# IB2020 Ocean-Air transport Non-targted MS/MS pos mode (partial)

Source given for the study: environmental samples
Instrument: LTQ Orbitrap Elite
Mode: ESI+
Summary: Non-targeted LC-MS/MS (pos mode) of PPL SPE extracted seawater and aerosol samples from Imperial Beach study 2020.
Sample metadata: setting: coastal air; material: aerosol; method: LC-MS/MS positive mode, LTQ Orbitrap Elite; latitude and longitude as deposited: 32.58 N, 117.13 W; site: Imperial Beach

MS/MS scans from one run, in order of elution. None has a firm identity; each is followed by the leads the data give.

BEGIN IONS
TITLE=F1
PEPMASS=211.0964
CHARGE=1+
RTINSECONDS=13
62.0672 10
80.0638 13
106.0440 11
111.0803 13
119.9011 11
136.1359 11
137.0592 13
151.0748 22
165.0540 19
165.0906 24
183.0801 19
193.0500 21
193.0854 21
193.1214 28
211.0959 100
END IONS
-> Ion C11H15O4+, likely [M+H]+ of C11H14O4; structure open.

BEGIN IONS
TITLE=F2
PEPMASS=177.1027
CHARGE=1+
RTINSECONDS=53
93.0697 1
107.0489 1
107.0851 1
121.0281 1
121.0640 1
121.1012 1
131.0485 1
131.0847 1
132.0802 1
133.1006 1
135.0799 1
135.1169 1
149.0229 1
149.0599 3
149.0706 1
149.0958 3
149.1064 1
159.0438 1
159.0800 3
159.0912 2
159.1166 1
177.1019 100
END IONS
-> Precursor loses H2O to 159.0912, C2H4 to 149.0706, CH3NO to 132.0802. By mass alone: 159.0912 C10H11N2+, 149.1064 C9H13N2+, 149.0958 C10H13O+, 135.0799 C9H11O+, 133.1006 C10H13+, 132.0802 C9H10N+, 131.0847 C10H11+, 121.1012 C9H13+, 121.0640 C8H9O+, 107.0851 C8H11+, 107.0489 C7H7O+, 93.0697 C7H9+. Often a marker: 159.0912 (tryptophan immonium); isomers are possible.

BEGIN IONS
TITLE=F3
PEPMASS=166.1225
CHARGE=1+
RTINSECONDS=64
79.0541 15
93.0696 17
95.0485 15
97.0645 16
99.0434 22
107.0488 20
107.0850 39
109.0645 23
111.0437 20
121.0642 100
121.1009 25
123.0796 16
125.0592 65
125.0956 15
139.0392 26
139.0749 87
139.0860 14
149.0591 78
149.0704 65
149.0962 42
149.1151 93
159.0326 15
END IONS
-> Precursor loses NH3 to 149.0962, CH3NO to 121.1009, C2H7N to 121.0642, C3H9N to 107.0488. By mass alone: 125.0956 C8H13O+, 123.0796 C8H11O+, 121.1009 C9H13+, 121.0642 C8H9O+, 109.0645 C7H9O+, 107.0850 C8H11+, 107.0488 C7H7O+, 97.0645 C6H9O+, 95.0485 C6H7O+, 93.0696 C7H9+, 79.0541 C6H7+.

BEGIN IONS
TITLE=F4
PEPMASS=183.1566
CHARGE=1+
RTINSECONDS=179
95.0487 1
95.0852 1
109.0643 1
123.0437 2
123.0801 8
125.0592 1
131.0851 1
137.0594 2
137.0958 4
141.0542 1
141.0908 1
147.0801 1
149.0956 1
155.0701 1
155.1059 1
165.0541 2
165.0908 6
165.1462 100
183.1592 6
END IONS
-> Precursor loses H2O to 165.1462.

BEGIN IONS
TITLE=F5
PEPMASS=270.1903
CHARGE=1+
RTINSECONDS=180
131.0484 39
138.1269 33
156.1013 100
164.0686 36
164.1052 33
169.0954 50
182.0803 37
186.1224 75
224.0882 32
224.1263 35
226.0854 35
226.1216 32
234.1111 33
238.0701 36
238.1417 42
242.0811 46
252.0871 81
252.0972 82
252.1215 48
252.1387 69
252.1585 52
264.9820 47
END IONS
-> The ion is C11H28NO6+. This scan alone may not settle the call.

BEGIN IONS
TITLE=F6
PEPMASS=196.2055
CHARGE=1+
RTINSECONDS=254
114.1272 3 C7H16N+
164.0699 1
196.2051 100 C13H26N+ (precursor)
END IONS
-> Ion C13H26N+, likely [M+H]+ of C13H25N; structure open. (p = 0.86).
Structure candidates for C13H25N [M+H]+, most likely first: N,N-Dicyclohexylmethylamine, CN(C1CCCCC1)C1CCCCC1 0.48; other 0.52

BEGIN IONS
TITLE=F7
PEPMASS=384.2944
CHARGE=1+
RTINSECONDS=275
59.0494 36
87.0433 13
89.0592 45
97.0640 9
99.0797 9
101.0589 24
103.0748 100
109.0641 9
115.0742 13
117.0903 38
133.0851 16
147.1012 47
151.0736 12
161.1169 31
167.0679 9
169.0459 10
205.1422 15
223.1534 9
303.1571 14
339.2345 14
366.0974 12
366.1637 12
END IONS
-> By mass alone: 161.1169 C8H17O3+, 147.1012 C7H15O3+, 133.0851 C6H13O3+, 117.0903 C6H13O2+, 109.0641 C7H9O+, 103.0748 C5H11O2+, 101.0589 C5H9O2+, 99.0797 C6H11O+, 97.0640 C6H9O+, 89.0592 C4H9O2+, 87.0433 C4H7O2+, 59.0494 C3H7O+. Often a marker: 133.0851 (polyethylene glycol unit), 89.0592 (polyethylene glycol unit); isomers are possible.

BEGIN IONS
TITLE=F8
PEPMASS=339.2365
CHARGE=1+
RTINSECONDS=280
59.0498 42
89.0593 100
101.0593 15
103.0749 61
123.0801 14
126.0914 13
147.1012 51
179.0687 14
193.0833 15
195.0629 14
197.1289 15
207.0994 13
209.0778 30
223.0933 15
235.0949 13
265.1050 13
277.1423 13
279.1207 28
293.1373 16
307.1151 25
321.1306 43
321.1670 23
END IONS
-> Ion C16H35O7+, likely [M+H]+ of C16H34O7; structure open.
